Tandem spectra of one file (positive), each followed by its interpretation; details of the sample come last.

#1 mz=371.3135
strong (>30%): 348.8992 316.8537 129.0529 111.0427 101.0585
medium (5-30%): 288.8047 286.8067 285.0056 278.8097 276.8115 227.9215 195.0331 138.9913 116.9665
Tentative composition C22H43O4+. A better scan would help confirm this. Some main peaks are unassigned, so the spectrum may be mixed. Eluted at 0.3 min.

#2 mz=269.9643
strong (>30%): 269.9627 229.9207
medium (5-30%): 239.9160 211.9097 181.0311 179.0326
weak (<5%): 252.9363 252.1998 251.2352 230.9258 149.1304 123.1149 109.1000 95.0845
Likely inorganic or metal-containing ion. Eluted at 0.3 min.

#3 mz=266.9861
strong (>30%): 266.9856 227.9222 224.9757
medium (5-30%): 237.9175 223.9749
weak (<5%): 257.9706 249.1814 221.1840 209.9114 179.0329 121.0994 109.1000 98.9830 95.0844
Likely inorganic or metal-containing ion. Eluted at 0.4 min.

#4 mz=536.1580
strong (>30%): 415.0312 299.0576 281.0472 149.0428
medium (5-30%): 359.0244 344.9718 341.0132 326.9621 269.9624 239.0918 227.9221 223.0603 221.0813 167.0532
Likely siloxane background ion. Eluted at 0.5 min.

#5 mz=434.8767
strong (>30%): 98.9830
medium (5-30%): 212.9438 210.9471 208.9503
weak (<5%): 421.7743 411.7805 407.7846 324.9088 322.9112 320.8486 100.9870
Likely inorganic or metal-containing ion. Eluted at 0.5 min.

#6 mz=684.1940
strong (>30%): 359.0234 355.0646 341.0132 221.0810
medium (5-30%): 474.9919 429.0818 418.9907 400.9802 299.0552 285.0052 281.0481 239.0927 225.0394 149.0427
Likely siloxane background ion. Eluted at 0.6 min.

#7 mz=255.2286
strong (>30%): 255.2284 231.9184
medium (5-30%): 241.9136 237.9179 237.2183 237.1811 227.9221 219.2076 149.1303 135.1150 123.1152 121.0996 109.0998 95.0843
Precursor loses H2O to 237.2183, 2 H2O to 219.2076. Eluted at 0.6 min.

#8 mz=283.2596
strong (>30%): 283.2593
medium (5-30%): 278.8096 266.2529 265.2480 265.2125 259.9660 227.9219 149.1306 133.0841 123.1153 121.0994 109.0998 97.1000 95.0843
Precursor loses H2O to 265.2480. Eluted at 0.8 min.

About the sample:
Sample origin: Homo sapiens
Mass spectrometer: LTQ Orbitrap Velos
Time: 7 h
Treatment: mock infection
Extract: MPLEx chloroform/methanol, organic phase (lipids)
Material: cultured lung cells, lipid extract
Strain: Calu-3
Method: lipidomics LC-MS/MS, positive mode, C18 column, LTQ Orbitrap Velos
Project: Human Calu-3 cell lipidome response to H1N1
Tags: omics, lipidomics, H7N9
